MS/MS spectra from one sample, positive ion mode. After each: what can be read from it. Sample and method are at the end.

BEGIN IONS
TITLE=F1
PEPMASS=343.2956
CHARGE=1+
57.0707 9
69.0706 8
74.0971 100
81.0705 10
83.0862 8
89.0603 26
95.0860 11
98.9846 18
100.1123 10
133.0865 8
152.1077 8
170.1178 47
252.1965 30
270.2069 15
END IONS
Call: Best ion formula, uncertain: C19H39N2O3+. (p = 0.84). Retention 6.9 min.
Assigned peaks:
  57.0707: C4H9+
  69.0706: C5H9+
  74.0971: C4H12N+
  81.0705: C6H9+
  83.0862: C6H11+
  95.0860: C7H11+
  100.1123: C6H14N+
  152.1077: C9H14NO+ loss of C10H25NO2
  170.1178: C9H16NO2+ loss of C10H23NO
  270.2069: C15H28NO3+ loss of C4H11N

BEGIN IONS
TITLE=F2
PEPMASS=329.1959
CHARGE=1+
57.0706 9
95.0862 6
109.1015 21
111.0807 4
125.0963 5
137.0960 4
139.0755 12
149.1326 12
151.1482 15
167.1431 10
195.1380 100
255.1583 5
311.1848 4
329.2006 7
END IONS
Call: Ion C17H29O6+, likely [M+H]+ of C17H28O6; structure open. (p = 0.80). Retention 6.9 min.
Assigned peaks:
  57.0706: C4H9+
  95.0862: C7H11+
  109.1015: C8H13+
  125.0963: C8H13O+
  137.0960: C9H13O+ loss of C8H16O5
  139.0755: C8H11O2+ loss of C9H18O4
  149.1326: C11H17+ loss of C6H12O6
  151.1482: C11H19+ loss of C6H10O6
  167.1431: C11H19O+ loss of C6H10O5
  195.1380: C12H19O2+ loss of C5H10O4
  329.2006: precursor

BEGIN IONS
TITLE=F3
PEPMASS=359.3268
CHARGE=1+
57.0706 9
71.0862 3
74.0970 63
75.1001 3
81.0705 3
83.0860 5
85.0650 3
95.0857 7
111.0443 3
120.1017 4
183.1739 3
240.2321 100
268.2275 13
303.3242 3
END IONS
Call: Best ion formula, uncertain: C20H43N2O3+. (p = 0.81). Retention 7.0 min.
Assigned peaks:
  57.0706: C4H9+
  74.0970: C4H12N+
  83.0860: C6H11+
  95.0857: C7H11+
  240.2321: C15H30NO+ loss of C5H13NO2

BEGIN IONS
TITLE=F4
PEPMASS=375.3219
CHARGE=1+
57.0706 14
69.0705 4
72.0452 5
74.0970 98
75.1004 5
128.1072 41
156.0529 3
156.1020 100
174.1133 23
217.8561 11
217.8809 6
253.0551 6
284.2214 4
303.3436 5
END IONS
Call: Fragments with one fitting formula: 174.1133 C8H16NO3+, 128.1072 C7H14NO+, 74.0970 C4H12N+. No formula scored well. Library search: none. Retention 7.0 min.

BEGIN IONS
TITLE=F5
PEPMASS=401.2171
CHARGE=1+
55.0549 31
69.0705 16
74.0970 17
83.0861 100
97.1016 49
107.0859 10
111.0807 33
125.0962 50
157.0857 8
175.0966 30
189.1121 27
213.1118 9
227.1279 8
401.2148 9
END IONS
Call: Best ion formula, uncertain: C20H33O8+. (p = 0.70). Retention 6.9 min.
Assigned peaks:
  55.0549: C4H7+
  69.0705: C5H9+
  83.0861: C6H11+
  97.1016: C7H13+
  107.0859: C8H11+
  111.0807: C7H11O+
  125.0962: C8H13O+
  157.0857: C8H13O3+
  175.0966: C8H15O4+
  189.1121: C9H17O4+
  227.1279: C12H19O4+ loss of C8H14O4
  401.2148: precursor

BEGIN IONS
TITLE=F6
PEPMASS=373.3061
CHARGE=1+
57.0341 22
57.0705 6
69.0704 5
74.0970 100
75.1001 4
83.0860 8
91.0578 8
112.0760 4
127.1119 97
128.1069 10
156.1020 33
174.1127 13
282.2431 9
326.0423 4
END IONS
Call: Ion C20H41N2O4+, likely [M+NH4]+ of C20H37NO4; structure open. (p = 0.74). Retention 7.0 min.
Assigned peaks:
  57.0341: C3H5O+
  57.0705: C4H9+
  69.0704: C5H9+
  74.0970: C4H12N+
  83.0860: C6H11+
  127.1119: C8H15O+
  128.1069: C7H14NO+
  156.1020: C8H14NO2+
  174.1127: C8H16NO3+ loss of C12H25NO
  282.2431: C17H32NO2+ loss of C3H9NO2

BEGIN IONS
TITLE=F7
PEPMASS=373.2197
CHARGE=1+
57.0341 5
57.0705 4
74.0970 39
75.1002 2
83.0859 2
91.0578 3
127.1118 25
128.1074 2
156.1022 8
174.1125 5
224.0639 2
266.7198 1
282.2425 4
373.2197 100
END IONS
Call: Ion formula C17H34NaO7+; adduct and structure open. This ion alone may not settle the call. Retention 7.0 min.

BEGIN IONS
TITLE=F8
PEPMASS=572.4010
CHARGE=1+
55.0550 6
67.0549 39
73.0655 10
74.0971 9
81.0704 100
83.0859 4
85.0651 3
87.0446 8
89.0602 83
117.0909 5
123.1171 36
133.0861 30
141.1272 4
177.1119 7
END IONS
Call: Best ion formula, uncertain: C27H58NO11+. The call may need more than this one scan. (p = 0.68). Retention 7.0 min.
Assigned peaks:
  55.0550: C4H7+
  67.0549: C5H7+
  73.0655: C4H9O+
  81.0704: C6H9+
  83.0859: C6H11+
  87.0446: C4H7O2+
  89.0602: C4H9O2+
  117.0909: C6H13O2+
  123.1171: C9H15+
  133.0861: C6H13O3+
  177.1119: C8H17O4+

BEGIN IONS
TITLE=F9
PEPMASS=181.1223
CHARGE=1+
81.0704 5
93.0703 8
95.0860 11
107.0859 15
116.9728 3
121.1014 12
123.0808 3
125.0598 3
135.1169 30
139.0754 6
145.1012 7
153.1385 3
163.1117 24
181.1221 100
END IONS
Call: [M+H]+ of C11H16O2, probably Dihydroactinidiolide, CC1(C)CCCC2(C)OC(=O)C=C12. Likely class: Benzofurans. (p = 0.83). Retention 7.1 min.
Assigned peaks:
  81.0704: C6H9+ loss of C5H8O2
  93.0703: C7H9+ loss of C4H8O2
  95.0860: C7H11+ loss of C4H6O2
  107.0859: C8H11+ loss of C3H6O2
  121.1014: C9H13+ loss of C2H4O2
  123.0808: C8H11O+ loss of C3H6O
  125.0598: C7H9O2+ loss of C4H8
  135.1169: C10H15+ loss of CH2O2
  139.0754: C8H11O2+ loss of C3H6
  145.1012: C11H13+ loss of 2 H2O
  163.1117: C11H15O+ loss of H2O
  181.1221: precursor
Ranked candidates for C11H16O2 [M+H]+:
  83% Dihydroactinidiolide, CC1(C)CCCC2(C)OC(=O)C=C12
  17% other

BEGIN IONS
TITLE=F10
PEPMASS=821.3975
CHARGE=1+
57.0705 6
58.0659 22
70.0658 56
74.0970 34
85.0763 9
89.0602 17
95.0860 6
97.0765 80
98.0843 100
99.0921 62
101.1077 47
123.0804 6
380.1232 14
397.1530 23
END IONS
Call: [M+H]+ of C43H56N4O12; best candidate, uncertain: COC1C=COC2(C)Oc3c(C)c(O)c4c(c3C2=O)C(=O)C(C=NN2CCN(C)CC2)=C(NC(=O)C(C)=CC=CC(C)C(O)C(C)C(O)C(C)C(OC(C)=O)C1C)C4=O. Likely class: Naphthofurans. (p = 0.63). Retention 7.0 min.
Assigned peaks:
  57.0705: C4H9+
  58.0659: C3H8N+
  70.0658: C4H8N+
  74.0970: C4H12N+
  85.0763: C4H9N2+
  95.0860: C7H11+
  97.0765: C5H9N2+
  99.0921: C5H11N2+
  101.1077: C5H13N2+
  123.0804: C8H11O+
  380.1232: C17H20N2O8+•
  397.1530: C20H21N4O5+
Ranked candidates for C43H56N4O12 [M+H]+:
  63% COC1C=COC2(C)Oc3c(C)c(O)c4c(c3C2=O)C(=O)C(C=NN2CCN(C)CC2)=C(NC(=O)C(C)=CC=CC(C)C(O)C(C)C(O)C(C)C(OC(C)=O)C1C)C4=O
  37% other

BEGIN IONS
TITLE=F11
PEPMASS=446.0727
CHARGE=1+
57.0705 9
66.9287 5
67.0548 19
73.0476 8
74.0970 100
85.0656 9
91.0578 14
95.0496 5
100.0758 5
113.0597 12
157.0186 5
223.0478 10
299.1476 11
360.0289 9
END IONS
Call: Fragments with one fitting formula: 113.0597 C6H9O2+, 85.0656 C5H9O+, 74.0970 C4H12N+, 67.0548 C5H7+, 57.0705 C4H9+. Tentative formulas, best first: C21H20NO6S2+ (76% of fragment height). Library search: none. Retention 7.1 min.

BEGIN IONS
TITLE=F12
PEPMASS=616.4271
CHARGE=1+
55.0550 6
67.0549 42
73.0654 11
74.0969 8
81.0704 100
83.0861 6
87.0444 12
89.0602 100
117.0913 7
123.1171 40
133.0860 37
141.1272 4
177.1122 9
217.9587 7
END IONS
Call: Best ion formula, uncertain: C29H62NO12+. The call may need more than this one scan. (p = 0.59). Retention 7.1 min.
Assigned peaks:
  55.0550: C4H7+
  67.0549: C5H7+
  73.0654: C4H9O+
  81.0704: C6H9+
  83.0861: C6H11+
  87.0444: C4H7O2+
  89.0602: C4H9O2+
  117.0913: C6H13O2+
  123.1171: C9H15+
  133.0860: C6H13O3+
  141.1272: C9H17O+
  177.1122: C8H17O4+

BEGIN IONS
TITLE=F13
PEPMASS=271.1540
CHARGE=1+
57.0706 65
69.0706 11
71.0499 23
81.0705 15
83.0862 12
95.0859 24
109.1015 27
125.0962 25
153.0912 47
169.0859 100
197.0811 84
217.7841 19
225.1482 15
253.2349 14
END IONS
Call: Ion C14H23O5+, likely [M+H]+ of C14H22O5; structure open. (p = 0.83). Retention 6.9 min.
Assigned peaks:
  57.0706: C4H9+
  69.0706: C5H9+
  71.0499: C4H7O+
  81.0705: C6H9+ loss of C8H14O5
  83.0862: C6H11+ loss of C8H12O5
  95.0859: C7H11+ loss of C7H12O5
  109.1015: C8H13+ loss of C6H10O5
  125.0962: C8H13O+ loss of C6H10O4
  153.0912: C9H13O2+ loss of C5H10O3
  169.0859: C9H13O3+ loss of C5H10O2
  197.0811: C10H13O4+ loss of C4H10O

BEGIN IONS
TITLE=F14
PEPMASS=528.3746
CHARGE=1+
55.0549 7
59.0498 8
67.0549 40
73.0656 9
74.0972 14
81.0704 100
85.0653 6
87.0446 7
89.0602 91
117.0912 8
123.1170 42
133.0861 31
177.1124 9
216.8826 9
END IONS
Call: Tentative formulas, best first: C25H54NO10+ (82% of fragment height). Under C25H54NO10+: fragment formulas: 177.1124 C8H17O4+, 133.0861 C6H13O3+, 123.1170 C9H15+, 117.0912 C6H13O2+, 89.0602 C4H9O2+, 87.0446 C4H7O2+, 85.0653 C5H9O+, 81.0704 C6H9+, 73.0656 C4H9O+, 67.0549 C5H7+, 59.0498 C3H7O+, 55.0549 C4H7+. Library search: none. Retention 6.9 min.

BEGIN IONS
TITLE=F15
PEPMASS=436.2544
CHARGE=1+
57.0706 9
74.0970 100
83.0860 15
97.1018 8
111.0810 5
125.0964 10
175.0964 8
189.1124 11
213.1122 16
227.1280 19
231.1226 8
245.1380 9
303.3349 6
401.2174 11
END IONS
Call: Best ion formula, uncertain: C20H38NO9+. The call may need more than this one scan. (p = 0.75). Retention 6.9 min.
Assigned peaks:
  57.0706: C4H9+
  83.0860: C6H11+
  97.1018: C7H13+
  111.0810: C7H11O+
  125.0964: C8H13O+
  175.0964: C8H15O4+
  189.1124: C9H17O4+
  213.1122: C11H17O4+
  227.1280: C12H19O4+
  231.1226: C11H19O5+
  401.2174: C20H33O8+ loss of H2O + NH3

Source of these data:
MS platform: Q Exactive HF
Preparation in this study: Culture supernatant extracted by solid phase extraction (PPL); untargeted LC-MS/MS on Q Exactive HF.
Run type: medium control
Extract: solid phase extraction (PPL)
Project: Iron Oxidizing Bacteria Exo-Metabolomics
